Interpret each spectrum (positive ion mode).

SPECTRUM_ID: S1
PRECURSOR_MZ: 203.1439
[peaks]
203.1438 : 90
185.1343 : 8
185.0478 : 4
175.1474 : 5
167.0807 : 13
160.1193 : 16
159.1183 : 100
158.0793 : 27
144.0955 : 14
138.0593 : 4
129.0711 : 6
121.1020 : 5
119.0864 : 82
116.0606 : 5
The ion is C14H19O+. A better scan would help confirm this. (p = 0.94). tR 2.9 min.

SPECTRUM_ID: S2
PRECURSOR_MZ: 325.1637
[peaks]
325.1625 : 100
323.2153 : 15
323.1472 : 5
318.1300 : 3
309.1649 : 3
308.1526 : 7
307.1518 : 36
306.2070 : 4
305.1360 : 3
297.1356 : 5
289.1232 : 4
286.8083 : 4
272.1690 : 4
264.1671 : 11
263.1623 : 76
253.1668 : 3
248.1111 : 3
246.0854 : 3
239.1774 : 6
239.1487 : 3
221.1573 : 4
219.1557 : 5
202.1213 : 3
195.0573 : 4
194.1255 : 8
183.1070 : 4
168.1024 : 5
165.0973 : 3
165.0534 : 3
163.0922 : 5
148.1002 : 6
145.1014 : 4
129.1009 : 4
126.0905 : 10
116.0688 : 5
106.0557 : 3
Ion formula probably C15H26NaO6+. This ion alone may not settle the call. (p = 0.71). tR 2.9 min.

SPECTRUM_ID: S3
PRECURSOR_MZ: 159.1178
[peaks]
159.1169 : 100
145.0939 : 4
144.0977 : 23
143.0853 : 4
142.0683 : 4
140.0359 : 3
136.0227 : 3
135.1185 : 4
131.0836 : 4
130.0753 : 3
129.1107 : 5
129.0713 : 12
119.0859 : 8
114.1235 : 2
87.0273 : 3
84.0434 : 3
The ion is C12H15+. Possibly formed in the source. tR 2.9 min.

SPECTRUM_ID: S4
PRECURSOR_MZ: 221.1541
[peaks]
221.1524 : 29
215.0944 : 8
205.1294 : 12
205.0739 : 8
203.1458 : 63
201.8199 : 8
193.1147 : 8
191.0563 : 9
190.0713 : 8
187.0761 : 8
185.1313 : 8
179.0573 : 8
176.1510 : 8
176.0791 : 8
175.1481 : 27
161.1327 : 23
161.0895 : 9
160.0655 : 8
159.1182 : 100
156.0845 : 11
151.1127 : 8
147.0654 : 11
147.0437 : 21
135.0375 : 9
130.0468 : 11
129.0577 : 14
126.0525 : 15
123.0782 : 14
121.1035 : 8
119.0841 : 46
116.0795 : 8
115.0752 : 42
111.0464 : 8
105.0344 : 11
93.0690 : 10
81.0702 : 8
Mass differences fit CH2O2 to 175.1481, C2H4O2 to 161.1327. The ion is C14H21O2+. tR 2.9 min.

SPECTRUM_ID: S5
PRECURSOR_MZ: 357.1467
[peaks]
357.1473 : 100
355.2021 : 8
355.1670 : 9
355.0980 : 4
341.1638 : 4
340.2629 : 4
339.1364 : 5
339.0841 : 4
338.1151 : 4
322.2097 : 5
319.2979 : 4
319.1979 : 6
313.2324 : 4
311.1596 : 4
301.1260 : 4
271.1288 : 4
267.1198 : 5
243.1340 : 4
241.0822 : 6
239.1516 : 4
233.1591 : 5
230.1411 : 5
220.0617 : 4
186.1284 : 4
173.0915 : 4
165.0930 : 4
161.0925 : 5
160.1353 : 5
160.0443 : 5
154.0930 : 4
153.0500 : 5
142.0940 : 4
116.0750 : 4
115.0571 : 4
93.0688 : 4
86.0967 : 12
Mass differences fit H2O to 339.1364. Ion formula probably C14H26N2NaO5S+. This ion alone may not settle the call. tR 2.9 min.

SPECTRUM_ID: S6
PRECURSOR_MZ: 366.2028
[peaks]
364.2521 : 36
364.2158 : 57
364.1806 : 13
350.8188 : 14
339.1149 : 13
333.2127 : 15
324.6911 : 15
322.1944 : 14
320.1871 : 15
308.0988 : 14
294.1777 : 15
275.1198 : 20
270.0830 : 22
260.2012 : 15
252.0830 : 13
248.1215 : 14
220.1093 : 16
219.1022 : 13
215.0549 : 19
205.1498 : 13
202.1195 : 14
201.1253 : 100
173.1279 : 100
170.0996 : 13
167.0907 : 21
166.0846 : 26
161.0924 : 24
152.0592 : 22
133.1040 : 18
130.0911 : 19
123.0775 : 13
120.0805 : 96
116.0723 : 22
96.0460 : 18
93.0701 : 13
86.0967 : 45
C18H28N3O5+; most likely C18H27N3O5 as [M+H]+. No structure assigned. tR 2.9 min.

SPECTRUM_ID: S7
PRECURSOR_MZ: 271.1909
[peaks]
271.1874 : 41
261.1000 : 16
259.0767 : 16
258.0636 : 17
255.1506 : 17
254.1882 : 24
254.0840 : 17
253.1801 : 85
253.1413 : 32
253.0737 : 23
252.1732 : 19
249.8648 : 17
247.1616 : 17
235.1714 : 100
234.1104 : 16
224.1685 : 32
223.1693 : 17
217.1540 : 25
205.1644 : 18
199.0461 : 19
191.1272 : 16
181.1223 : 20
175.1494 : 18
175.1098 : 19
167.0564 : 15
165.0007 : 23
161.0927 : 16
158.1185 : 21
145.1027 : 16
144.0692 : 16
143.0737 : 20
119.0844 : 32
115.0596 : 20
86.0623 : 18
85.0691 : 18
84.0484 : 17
Mass differences fit H2O to 253.1801, 2 H2O to 235.1714. C15H27O4+; most likely C15H26O4 as [M+H]+. No structure assigned. Much of the strong signal is not assigned to this ion. tR 3.0 min.

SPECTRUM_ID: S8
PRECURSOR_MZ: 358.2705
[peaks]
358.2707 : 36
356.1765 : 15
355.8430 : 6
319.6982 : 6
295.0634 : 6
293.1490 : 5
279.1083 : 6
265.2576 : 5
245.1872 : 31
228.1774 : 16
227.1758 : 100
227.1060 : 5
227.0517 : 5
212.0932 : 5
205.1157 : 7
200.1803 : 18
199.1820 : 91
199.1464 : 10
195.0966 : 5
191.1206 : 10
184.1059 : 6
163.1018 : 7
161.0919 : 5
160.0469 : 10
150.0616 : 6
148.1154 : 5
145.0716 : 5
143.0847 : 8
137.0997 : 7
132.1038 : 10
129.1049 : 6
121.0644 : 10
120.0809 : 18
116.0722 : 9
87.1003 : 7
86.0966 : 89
The ion is C18H36N3O4+. A better scan would help confirm this. (p = 0.91). tR 3.0 min.
Structure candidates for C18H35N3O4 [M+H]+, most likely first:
- Ile-Ile-Ile, CCC(C)C(N)C(=O)NC(C(=O)NC(C(=O)O)C(C)CC)C(C)CC (0.10)
- Leu-leu-leu, CC(C)CC(N)C(=O)NC(CC(C)C)C(=O)NC(CC(C)C)C(=O)O (0.09)
- Leu-Ile-Ile, CCC(C)C(NC(=O)C(NC(=O)C(N)CC(C)C)C(C)CC)C(=O)O (0.05)
- Ile-Ile-Leu, CCC(C)C(N)C(=O)NC(C(=O)NC(CC(C)C)C(=O)O)C(C)CC (0.05)
- Leu-Leu-Ile, CCC(C)C(NC(=O)C(CC(C)C)NC(=O)C(N)CC(C)C)C(=O)O (0.04)
- something else (0.67)

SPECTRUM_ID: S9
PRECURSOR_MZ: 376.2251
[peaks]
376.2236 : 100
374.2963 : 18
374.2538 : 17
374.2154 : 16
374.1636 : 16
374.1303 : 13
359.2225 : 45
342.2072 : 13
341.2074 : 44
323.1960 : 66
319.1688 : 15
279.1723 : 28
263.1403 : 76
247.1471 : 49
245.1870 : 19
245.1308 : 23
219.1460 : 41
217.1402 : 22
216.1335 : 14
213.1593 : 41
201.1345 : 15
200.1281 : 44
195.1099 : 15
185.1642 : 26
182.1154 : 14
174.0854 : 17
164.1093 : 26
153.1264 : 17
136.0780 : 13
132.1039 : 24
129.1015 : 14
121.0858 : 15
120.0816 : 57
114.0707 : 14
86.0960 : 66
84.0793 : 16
Ion formula probably C20H30N3O4+. A better scan would help confirm this. tR 3.1 min.

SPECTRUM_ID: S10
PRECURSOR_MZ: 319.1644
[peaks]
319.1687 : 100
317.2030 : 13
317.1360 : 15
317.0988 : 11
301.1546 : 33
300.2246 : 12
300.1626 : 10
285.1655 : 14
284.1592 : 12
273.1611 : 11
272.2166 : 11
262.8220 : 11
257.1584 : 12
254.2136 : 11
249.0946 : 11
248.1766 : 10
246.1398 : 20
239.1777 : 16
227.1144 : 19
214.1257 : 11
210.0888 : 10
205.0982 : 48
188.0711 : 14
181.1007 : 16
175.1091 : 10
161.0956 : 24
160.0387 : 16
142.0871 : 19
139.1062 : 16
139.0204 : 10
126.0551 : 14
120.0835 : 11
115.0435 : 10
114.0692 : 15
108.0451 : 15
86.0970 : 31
Mass differences fit H2O to 301.1546, CH2O2 to 273.1611. Ion formula probably C17H23N2O4+. A better scan would help confirm this. tR 3.1 min.

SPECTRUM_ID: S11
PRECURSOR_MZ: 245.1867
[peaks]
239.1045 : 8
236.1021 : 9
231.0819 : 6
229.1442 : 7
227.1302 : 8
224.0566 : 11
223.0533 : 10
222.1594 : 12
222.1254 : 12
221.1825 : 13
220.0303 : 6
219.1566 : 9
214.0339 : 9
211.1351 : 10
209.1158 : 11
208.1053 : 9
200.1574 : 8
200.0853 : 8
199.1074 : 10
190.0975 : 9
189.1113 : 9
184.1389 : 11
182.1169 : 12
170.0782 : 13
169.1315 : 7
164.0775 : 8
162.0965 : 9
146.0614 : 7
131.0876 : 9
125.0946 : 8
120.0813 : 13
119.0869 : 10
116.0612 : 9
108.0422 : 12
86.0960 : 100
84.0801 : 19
Ion formula probably C12H25N2O3+. tR 3.1 min.

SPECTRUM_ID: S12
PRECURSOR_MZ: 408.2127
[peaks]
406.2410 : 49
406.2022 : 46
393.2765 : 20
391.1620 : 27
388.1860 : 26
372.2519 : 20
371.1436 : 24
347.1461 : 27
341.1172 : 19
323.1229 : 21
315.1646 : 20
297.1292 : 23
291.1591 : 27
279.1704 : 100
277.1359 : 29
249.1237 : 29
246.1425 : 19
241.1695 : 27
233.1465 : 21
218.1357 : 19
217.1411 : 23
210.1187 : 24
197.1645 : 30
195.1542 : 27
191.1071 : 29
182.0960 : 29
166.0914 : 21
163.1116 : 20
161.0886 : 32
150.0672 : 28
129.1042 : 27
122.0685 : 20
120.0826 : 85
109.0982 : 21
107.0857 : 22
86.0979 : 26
Mass differences fit C5H7NO3 to 279.1704. By mass alone: 107.0857 C8H11+. Formula: undetermined. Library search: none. tR 3.1 min.

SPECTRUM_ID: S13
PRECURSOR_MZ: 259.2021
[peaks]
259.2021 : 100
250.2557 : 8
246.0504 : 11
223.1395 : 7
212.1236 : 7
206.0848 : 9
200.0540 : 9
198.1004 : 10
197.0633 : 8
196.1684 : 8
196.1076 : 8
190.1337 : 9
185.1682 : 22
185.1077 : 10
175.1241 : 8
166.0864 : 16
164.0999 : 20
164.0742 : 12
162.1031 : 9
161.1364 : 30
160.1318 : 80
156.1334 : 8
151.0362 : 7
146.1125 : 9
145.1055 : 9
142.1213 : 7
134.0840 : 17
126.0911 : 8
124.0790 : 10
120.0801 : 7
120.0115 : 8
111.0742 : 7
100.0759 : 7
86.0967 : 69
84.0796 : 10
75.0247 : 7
The ion is C13H27N2O3+. A better scan would help confirm this. tR 3.2 min.

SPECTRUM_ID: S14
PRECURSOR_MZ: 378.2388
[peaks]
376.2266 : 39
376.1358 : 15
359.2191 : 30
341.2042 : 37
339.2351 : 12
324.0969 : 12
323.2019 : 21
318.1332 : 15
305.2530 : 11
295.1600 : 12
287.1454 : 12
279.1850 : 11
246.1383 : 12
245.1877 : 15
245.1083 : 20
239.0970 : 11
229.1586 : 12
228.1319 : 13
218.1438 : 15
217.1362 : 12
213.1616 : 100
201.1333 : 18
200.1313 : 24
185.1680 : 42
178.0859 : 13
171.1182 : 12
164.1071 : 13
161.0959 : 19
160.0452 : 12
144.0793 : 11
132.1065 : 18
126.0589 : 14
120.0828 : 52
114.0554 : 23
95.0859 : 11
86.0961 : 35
Ion formula probably C20H32N3O4+. tR 3.2 min.

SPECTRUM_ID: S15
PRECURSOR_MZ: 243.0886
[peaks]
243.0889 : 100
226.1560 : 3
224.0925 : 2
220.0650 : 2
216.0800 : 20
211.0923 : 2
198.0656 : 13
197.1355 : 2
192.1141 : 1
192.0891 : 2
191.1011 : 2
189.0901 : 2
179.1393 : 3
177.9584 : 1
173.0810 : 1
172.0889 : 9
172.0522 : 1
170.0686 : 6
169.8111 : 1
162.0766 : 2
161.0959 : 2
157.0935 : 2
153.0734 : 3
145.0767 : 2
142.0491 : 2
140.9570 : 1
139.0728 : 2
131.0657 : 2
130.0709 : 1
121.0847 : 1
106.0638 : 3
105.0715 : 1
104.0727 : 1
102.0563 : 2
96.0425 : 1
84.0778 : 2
Ion formula probably C12H11N4O2+. tR 3.2 min.

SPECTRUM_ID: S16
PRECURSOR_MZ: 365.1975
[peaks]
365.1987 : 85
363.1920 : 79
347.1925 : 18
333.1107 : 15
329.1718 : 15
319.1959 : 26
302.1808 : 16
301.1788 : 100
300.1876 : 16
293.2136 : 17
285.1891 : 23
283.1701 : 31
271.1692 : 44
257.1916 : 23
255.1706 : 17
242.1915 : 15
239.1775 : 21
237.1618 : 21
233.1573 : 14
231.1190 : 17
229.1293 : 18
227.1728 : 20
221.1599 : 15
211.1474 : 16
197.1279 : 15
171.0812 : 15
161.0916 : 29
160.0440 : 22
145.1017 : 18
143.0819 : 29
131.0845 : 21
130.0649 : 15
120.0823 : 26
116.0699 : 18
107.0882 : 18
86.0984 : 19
Mass differences fit C5H8O4 to 233.1573. By mass alone: 145.1017 C11H13+, 143.0819 C6H11N2O2+, 130.0649 C9H8N+, 120.0823 C8H10N+. Formula: undetermined. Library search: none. tR 3.2 min.

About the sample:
Source: Mus musculus
Mass spectrometer: maXis
Antibiotics: none
Treatment: normal chow diet
Material: feces
Time: 5 months
Method: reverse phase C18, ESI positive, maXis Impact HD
Strain: FVB
Extract: ethanol-water (9:1)
Health: FVB none
Data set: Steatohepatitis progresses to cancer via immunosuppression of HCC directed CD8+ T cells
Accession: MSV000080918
